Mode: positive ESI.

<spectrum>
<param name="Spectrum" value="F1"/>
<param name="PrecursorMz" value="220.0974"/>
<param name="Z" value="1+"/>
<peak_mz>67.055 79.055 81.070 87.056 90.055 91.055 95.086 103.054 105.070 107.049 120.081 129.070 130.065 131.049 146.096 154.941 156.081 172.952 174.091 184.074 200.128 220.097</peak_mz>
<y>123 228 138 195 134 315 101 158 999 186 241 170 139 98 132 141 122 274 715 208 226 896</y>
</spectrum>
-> Tentative composition C12H14NO3+. Confidence 0.83. Eluted at 2.4 min.
Fragment ions: 220.097 C12H14NO3+ (precursor); 174.091 C11H12NO+ (CH2O2 lost); 156.081 C11H10N+ (CH2O2 + H2O lost); 146.096 C10H12N+ (C2H2O3 lost); 131.049 C9H7O+ (C3H7NO2 lost); 130.065 C9H8N+ (C3H6O3 lost); 129.070 C10H9+ (C2H5NO3 lost); 120.081 C8H10N+; 107.049 C7H7O+; 105.070 C8H9+; 103.054 C8H7+; 95.086 C7H11+; 91.055 C7H7+; 90.055 C3H8NO2+; 81.070 C6H9+; 79.055 C6H7+; 67.055 C5H7+

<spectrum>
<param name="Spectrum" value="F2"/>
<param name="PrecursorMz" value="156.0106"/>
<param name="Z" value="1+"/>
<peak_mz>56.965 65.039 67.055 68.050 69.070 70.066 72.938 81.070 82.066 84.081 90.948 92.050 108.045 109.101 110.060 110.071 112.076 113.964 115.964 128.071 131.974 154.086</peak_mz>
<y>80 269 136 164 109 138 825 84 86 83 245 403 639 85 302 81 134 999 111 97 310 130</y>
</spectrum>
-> C6H6NO2S+; most likely C6H5NO2S as [M+H]+. No structure assigned. Confidence 0.79. Eluted at 2.4 min.
Fragment ions: 113.964 C3NO2S+ (C3H6 lost); 108.045 C6H6NO+ (OS lost); 92.050 C6H6N+ (O2S lost); 68.050 C4H6N+ (C2O2S lost); 65.039 C5H5+ (CHNO2S lost)

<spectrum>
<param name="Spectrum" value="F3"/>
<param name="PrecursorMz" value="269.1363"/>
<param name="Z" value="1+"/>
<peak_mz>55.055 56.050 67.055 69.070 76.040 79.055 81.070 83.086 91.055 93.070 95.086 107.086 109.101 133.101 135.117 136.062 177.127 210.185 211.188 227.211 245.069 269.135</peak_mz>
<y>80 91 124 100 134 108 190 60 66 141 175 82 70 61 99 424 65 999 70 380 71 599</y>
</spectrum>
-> Fragments with one fitting formula: 135.117 C10H15+, 133.101 C10H13+, 109.101 C8H13+, 107.086 C8H11+, 95.086 C7H11+, 93.070 C7H9+, 91.055 C7H7+, 83.086 C6H11+, 81.070 C6H9+, 79.055 C6H7+, 76.040 C2H6NO2+, 69.070 C5H9+, 67.055 C5H7+, 56.050 C3H6N+, 55.055 C4H7+. Eluted at 2.4 min.

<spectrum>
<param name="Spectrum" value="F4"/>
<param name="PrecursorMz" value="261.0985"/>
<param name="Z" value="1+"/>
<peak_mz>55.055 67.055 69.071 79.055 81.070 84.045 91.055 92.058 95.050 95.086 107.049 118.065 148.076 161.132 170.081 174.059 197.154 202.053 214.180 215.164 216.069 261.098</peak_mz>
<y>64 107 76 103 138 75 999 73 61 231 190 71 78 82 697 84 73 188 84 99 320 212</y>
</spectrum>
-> [M+H]+ of C12H12N4O3; best candidate, uncertain: Benznidazole, O=C(Cn1ccnc1[N+](=O)[O-])NCc1ccccc1. A better scan would help confirm this. Confidence 0.63. Eluted at 2.5 min.
Ranked candidates for C12H12N4O3 [M+H]+: Benznidazole, O=C(Cn1ccnc1[N+](=O)[O-])NCc1ccccc1, p=0.63; something else, p=0.37
Fragment ions: 261.098 C12H13N4O3+ (precursor); 148.076 C9H10NO+; 118.065 C8H8N+; 107.049 C7H7O+; 95.050 C6H7O+; 91.055 C7H7+; 84.045 C4H6NO+; 81.070 C6H9+; 79.055 C6H7+; 69.071 C5H9+; 67.055 C5H7+; 55.055 C4H7+

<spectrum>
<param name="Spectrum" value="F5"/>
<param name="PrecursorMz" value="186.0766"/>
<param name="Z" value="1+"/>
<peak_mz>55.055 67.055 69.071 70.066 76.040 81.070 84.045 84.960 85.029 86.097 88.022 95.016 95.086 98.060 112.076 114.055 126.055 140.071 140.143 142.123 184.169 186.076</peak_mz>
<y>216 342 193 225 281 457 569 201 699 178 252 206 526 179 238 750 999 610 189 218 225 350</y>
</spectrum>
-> Tentative composition C8H12NO4+. Confidence 0.85. Eluted at 2.5 min.
Fragment ions: 186.076 C8H12NO4+ (precursor); 140.071 C7H10NO2+ (CH2O2 lost); 126.055 C6H8NO2+ (C2H4O2 lost); 114.055 C5H8NO2+ (C3H4O2 lost); 112.076 C6H10NO+ (C2H2O3 lost); 98.060 C5H8NO+ (C3H4O3 lost); 95.086 C7H11+ (CHNO4 lost); 86.097 C5H12N+ (C3O4 lost); 85.029 C4H5O2+; 84.045 C4H6NO+; 81.070 C6H9+; 76.040 C2H6NO2+; 70.066 C4H8N+; 69.071 C5H9+; 67.055 C5H7+; 55.055 C4H7+

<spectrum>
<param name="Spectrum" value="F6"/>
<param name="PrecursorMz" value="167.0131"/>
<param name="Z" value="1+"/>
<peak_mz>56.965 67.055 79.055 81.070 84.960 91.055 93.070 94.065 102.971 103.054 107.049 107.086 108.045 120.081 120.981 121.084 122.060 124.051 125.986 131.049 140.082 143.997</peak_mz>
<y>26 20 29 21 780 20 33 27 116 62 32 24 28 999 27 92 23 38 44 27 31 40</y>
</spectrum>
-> Likely calcium adduct ion: CaC5H7N2O2+. A better scan would help confirm this. Confidence 0.84. Eluted at 2.4 min.

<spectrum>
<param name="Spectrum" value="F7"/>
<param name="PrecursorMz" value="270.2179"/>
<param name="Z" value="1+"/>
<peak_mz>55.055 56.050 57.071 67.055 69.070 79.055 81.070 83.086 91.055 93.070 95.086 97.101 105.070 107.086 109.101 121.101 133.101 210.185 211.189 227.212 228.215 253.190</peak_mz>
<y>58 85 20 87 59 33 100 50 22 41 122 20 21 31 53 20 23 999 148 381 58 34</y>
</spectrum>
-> C14H28N3O2+; most likely C14H27N3O2 as [M+H]+. No structure assigned. Confidence 0.88. Eluted at 2.5 min.
Fragment ions: 227.212 C13H27N2O+ (HNCO lost); 210.185 C13H24NO+ (CH4N2O lost); 109.101 C8H13+; 95.086 C7H11+; 93.070 C7H9+; 83.086 C6H11+; 81.070 C6H9+; 69.070 C5H9+; 67.055 C5H7+; 56.050 C3H6N+; 55.055 C4H7+

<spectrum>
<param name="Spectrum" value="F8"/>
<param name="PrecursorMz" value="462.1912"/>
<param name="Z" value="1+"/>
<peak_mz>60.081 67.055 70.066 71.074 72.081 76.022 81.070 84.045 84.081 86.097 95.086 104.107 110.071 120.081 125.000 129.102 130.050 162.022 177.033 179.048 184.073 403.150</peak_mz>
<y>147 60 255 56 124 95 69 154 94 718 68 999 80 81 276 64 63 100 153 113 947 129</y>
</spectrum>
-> Fragments with one fitting formula: 130.050 C5H8NO3+, 120.081 C8H10N+, 104.107 C5H14NO+, 95.086 C7H11+, 86.097 C5H12N+, 84.081 C5H10N+, 84.045 C4H6NO+, 81.070 C6H9+, 72.081 C4H10N+, 70.066 C4H8N+, 67.055 C5H7+, 60.081 C3H10N+. Often a marker: 104.107 (choline), 84.045 (glutamate or glutamine fragment), 70.066 (proline immonium); isomers are possible. Eluted at 2.4 min.

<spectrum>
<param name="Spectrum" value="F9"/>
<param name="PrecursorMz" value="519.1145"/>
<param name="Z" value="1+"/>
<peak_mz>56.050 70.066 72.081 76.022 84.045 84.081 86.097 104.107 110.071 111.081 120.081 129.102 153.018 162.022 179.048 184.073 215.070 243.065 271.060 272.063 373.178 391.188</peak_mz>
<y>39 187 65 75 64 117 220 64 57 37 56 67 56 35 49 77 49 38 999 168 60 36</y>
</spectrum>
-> Fragments with one fitting formula: 120.081 C8H10N+, 110.071 C5H8N3+, 104.107 C5H14NO+, 86.097 C5H12N+, 84.081 C5H10N+, 84.045 C4H6NO+, 72.081 C4H10N+, 70.066 C4H8N+. Often a marker: 70.066 (proline immonium); isomers are possible. Eluted at 2.4 min.

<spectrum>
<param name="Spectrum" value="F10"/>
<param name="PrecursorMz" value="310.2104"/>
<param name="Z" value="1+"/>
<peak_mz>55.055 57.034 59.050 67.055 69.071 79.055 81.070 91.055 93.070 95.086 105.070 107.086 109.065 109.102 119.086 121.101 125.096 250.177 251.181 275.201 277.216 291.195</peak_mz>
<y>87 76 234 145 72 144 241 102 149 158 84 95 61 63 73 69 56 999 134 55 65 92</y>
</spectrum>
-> Fragments with one fitting formula: 109.102 C8H13+, 107.086 C8H11+, 105.070 C8H9+, 95.086 C7H11+, 93.070 C7H9+, 91.055 C7H7+, 81.070 C6H9+, 79.055 C6H7+, 69.071 C5H9+, 67.055 C5H7+, 59.050 C3H7O+, 57.034 C3H5O+, 55.055 C4H7+. Eluted at 2.5 min.

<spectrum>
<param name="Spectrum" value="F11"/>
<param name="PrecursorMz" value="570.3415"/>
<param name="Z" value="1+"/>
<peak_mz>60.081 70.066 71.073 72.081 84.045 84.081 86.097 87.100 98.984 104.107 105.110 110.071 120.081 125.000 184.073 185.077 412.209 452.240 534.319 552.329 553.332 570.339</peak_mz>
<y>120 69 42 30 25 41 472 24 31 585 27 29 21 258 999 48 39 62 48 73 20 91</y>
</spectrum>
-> A weak lead: LPC 18:1;O3, C26H52NO10P, [M+H]+. Confidence 0.93. Eluted at 2.4 min.
Fragment ions: 570.339 C26H53NO10P+ (precursor); 552.329 C26H51NO9P+ (H2O lost); 534.319 C26H49NO8P+ (2 H2O lost); 452.240 C20H39NO8P+; 184.073 C5H15NO4P+; 125.000 C2H6O4P+; 104.107 C5H14NO+; 86.097 C5H12N+; 84.081 C5H10N+; 70.066 C4H8N+; 60.081 C3H10N+

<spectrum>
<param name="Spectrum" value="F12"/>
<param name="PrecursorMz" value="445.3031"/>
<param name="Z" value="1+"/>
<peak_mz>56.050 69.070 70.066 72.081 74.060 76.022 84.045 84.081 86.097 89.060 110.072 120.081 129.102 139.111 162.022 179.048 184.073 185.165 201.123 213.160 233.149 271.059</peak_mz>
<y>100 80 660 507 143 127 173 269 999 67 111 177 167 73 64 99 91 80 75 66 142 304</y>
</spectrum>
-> C21H41N4O6+; most likely C21H40N4O6 as [M+H]+. No structure assigned. A better scan would help confirm this. Confidence 0.88. Eluted at 2.4 min.
Fragment ions: 233.149 C10H21N2O4+; 213.160 C11H21N2O2+; 201.123 C9H17N2O3+; 185.165 C10H21N2O+; 139.111 C9H15O+; 129.102 C6H13N2O+; 120.081 C8H10N+; 110.072 C5H8N3+; 86.097 C5H12N+; 84.081 C5H10N+; 84.045 C4H6NO+; 74.060 C3H8NO+; 72.081 C4H10N+; 70.066 C4H8N+; 69.070 C5H9+; 56.050 C3H6N+

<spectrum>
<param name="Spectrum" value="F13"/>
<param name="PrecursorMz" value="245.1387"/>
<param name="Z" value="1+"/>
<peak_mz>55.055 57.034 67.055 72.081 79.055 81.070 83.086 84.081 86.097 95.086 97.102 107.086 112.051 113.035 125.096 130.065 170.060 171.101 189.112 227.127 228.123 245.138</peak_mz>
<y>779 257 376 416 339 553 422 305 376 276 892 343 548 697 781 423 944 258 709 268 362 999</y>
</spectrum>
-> Neutral losses: C6H10O5 to 83.086. Fragments with one fitting formula: 130.065 C9H8N+, 112.051 C4H6N3O+, 107.086 C8H11+, 97.102 C7H13+, 95.086 C7H11+, 86.097 C5H12N+, 84.081 C5H10N+, 83.086 C6H11+, 81.070 C6H9+, 79.055 C6H7+, 72.081 C4H10N+, 67.055 C5H7+, 57.034 C3H5O+, 55.055 C4H7+. Often a marker: 130.065 (indole methylene), 86.097 (leucine or isoleucine immonium), 84.081 (lysine or pipecolate immonium); isomers are possible. Eluted at 2.4 min.

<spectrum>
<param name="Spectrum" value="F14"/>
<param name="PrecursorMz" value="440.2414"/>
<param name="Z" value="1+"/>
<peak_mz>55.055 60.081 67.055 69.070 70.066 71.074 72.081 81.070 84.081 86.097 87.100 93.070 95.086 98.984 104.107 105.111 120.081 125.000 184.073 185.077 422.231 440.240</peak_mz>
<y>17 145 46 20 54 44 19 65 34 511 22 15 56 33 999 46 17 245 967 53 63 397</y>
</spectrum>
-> A weak lead: PC 11:0, C19H38NO8P, [M+H]+. Confidence 0.95. Eluted at 2.4 min.
Fragment ions: 440.240 C19H39NO8P+ (precursor); 422.231 C19H37NO7P+ (H2O lost); 184.073 C5H15NO4P+; 125.000 C2H6O4P+; 104.107 C5H14NO+; 95.086 C7H11+; 86.097 C5H12N+; 81.070 C6H9+; 70.066 C4H8N+; 67.055 C5H7+; 60.081 C3H10N+

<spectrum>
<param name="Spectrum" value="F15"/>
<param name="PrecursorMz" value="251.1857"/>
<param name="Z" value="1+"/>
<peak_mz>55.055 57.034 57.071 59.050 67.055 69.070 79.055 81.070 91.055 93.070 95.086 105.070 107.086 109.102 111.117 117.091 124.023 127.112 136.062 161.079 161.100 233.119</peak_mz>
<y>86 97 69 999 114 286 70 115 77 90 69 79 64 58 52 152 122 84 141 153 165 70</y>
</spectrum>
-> C12H27O5+; most likely C12H26O5 as [M+H]+. No structure assigned. Confidence 0.77. Eluted at 2.4 min.
Ranked candidates for C12H26O5 [M+H]+: Tetrapropylene glycol, CC(O)COC(C)COC(C)COC(C)CO, p=0.44; CC(O)COC(C)COCC(C)OCC(C)O, p=0.06; 6-[2-(2-hydroxypropoxy)propoxy]hexane-1,2-diol, CC(O)COC(C)COCCCCC(O)CO, p=0.04; something else, p=0.46
Fragment ions: 127.112 C8H15O+; 117.091 C6H13O2+; 111.117 C8H15+; 109.102 C8H13+; 107.086 C8H11+; 105.070 C8H9+; 95.086 C7H11+; 93.070 C7H9+; 91.055 C7H7+; 81.070 C6H9+; 79.055 C6H7+; 69.070 C5H9+; 67.055 C5H7+; 59.050 C3H7O+; 57.071 C4H9+; 57.034 C3H5O+; 55.055 C4H7+

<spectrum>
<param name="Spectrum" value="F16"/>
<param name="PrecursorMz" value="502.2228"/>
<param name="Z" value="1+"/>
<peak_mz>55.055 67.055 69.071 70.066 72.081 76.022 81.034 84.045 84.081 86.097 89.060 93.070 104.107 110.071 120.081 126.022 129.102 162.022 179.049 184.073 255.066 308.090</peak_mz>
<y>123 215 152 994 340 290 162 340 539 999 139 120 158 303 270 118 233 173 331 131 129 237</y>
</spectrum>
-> Tentative composition C22H36N3O8S+. Confidence 0.64. Eluted at 2.4 min.
Fragment ions: 184.073 C7H10N3O3+; 162.022 C5H8NO3S+; 129.102 C6H13N2O+; 126.022 C2H8NO3S+; 120.081 C8H10N+; 110.071 C5H8N3+; 104.107 C5H14NO+; 93.070 C7H9+; 89.060 C4H9O2+; 86.097 C5H12N+; 84.081 C5H10N+; 84.045 C4H6NO+; 81.034 C5H5O+; 76.022 C2H6NS+; 72.081 C4H10N+; 70.066 C4H8N+; 69.071 C5H9+; 67.055 C5H7+; 55.055 C4H7+

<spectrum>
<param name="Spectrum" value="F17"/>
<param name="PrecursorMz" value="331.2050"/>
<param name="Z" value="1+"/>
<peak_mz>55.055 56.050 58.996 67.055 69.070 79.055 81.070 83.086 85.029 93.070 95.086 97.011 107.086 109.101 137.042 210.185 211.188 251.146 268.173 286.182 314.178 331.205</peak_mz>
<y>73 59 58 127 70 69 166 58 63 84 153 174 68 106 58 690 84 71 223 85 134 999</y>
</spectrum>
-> C16H31N2O3S+; most likely C16H30N2O3S as [M+H]+. No structure assigned. A better scan would help confirm this. Confidence 0.77. Eluted at 2.5 min.
Fragment ions: 331.205 C16H31N2O3S+ (precursor); 314.178 C16H28NO3S+ (NH3 lost); 268.173 C15H26NOS+ (CH5NO2 lost); 251.146 C15H23OS+ (CH8N2O2 lost); 210.185 C13H24NO+; 137.042 C8H9S+; 109.101 C8H13+; 107.086 C8H11+; 97.011 C5H5S+; 95.086 C7H11+; 93.070 C7H9+; 85.029 C4H5O2+; 83.086 C6H11+; 81.070 C6H9+; 79.055 C6H7+; 69.070 C5H9+; 67.055 C5H7+; 58.996 C2H3S+; 56.050 C3H6N+; 55.055 C4H7+

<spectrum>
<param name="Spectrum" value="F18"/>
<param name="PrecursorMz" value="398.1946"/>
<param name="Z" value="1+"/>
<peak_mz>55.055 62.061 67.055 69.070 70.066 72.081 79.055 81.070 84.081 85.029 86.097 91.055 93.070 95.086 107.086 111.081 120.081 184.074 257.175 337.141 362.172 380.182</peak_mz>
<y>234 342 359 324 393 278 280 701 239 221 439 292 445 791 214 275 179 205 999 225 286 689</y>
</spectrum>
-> Fragments with one fitting formula: 120.081 C8H10N+, 107.086 C8H11+, 95.086 C7H11+, 93.070 C7H9+, 91.055 C7H7+, 86.097 C5H12N+, 85.029 C4H5O2+, 84.081 C5H10N+, 81.070 C6H9+, 79.055 C6H7+, 72.081 C4H10N+, 70.066 C4H8N+, 69.070 C5H9+, 67.055 C5H7+, 62.061 C2H8NO+, 55.055 C4H7+. Often a marker: 120.081 (phenylalanine immonium), 91.055 (benzyl or tropylium), 84.081 (lysine or pipecolate immonium); isomers are possible. Tentative formulas, best first: C16H33NO8P+ (100% of fragment height). Eluted at 2.5 min.

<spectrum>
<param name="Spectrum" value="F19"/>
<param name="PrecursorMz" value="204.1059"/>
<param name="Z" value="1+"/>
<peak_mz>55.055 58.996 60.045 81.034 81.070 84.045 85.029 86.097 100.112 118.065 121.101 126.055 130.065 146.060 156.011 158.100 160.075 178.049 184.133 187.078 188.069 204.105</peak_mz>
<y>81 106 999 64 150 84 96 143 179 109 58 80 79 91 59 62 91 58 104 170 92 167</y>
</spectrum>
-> C9H18NO2S+; most likely C9H17NO2S as [M+H]+. No structure assigned. Class: Carboxylic acids and derivatives. A better scan would help confirm this. Confidence 0.90. Eluted at 2.4 min.
Ranked candidates for C9H17NO2S [M+H]+: 2-pentyl-1,3-thiazolidine-4-carboxylic acid, CCCCCC1NC(C(=O)O)CS1, p=0.33; 2-pentan-2-yl-1,3-thiazolidine-4-carboxylic acid, CCCC(C)C1NC(C(=O)O)CS1, p=0.05; something else, p=0.62
Fragment ions: 204.105 C9H18NO2S+ (precursor); 187.078 C9H15O2S+ (NH3 lost); 158.100 C8H16NS+ (CH2O2 lost); 126.055 C6H8NO2+ (C3H10S lost); 121.101 C9H13+ (H5NO2S lost); 118.065 C8H8N+ (CH10O2S lost); 100.112 C6H14N+; 86.097 C5H12N+; 85.029 C4H5O2+; 84.045 C4H6NO+; 81.070 C6H9+; 81.034 C5H5O+; 60.045 C2H6NO+; 58.996 C2H3S+; 55.055 C4H7+

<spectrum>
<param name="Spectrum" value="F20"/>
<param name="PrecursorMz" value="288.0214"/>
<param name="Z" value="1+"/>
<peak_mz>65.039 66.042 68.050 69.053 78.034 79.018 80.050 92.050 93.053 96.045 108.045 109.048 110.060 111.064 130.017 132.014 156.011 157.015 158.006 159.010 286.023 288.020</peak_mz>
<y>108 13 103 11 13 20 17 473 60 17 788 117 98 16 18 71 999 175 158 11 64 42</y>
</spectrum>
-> [M+H]+ of C10H10ClN3O3S; best candidate, uncertain: Cc1onc(NS(=O)(=O)c2ccc(N)cc2)c1Cl. A better scan would help confirm this. Confidence 0.52. Eluted at 2.4 min.
Ranked candidates for C10H10ClN3O3S [M+H]+: Cc1onc(NS(=O)(=O)c2ccc(N)cc2)c1Cl, p=0.52; something else, p=0.48
Fragment ions: 288.020 C10H11ClN3O3S+ (precursor); 156.011 C6H6NO2S+; 110.060 C6H8NO+; 108.045 C6H6NO+; 92.050 C6H6N+; 68.050 C4H6N+; 65.039 C5H5+

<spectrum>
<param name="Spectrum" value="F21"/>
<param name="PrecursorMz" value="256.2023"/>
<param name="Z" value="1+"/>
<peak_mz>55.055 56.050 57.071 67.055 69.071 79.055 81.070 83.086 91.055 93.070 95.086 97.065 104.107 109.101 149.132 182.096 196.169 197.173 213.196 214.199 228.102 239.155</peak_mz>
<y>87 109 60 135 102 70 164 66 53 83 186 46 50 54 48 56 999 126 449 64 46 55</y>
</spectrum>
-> Tentative formulas, best first: C13H26N3O2+ (84% of fragment height). The first would be C13H25N3O2 as [M+H]+. If C13H26N3O2+: fragments: 213.196 C12H25N2O+, 196.169 C12H22NO+, 149.132 C11H17+, 109.101 C8H13+, 104.107 C5H14NO+, 97.065 C6H9O+, 95.086 C7H11+, 93.070 C7H9+, 91.055 C7H7+, 83.086 C6H11+, 81.070 C6H9+, 79.055 C6H7+, 69.071 C5H9+, 67.055 C5H7+, 57.071 C4H9+, 56.050 C3H6N+, 55.055 C4H7+. Eluted at 2.4 min.

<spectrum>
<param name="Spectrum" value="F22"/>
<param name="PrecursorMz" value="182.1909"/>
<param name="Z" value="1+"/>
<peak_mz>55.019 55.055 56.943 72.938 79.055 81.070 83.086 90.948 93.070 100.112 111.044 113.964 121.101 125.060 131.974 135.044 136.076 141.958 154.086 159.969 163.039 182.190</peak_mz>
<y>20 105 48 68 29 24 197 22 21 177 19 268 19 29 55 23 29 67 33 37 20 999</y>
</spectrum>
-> Ion formula C12H24N+; adduct and structure open. Eluted at 2.4 min.

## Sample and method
Sample origin: Mus musculus
Mass spectrometer: Q Exactive Plus
Sample: method: C8 column, positive mode, Q Exactive Plus; health: acute Chagas disease; time: 17 days after infection; treatment: infected, carnitine; strain: C3H/HeJ; material: oesophagus
Dataset: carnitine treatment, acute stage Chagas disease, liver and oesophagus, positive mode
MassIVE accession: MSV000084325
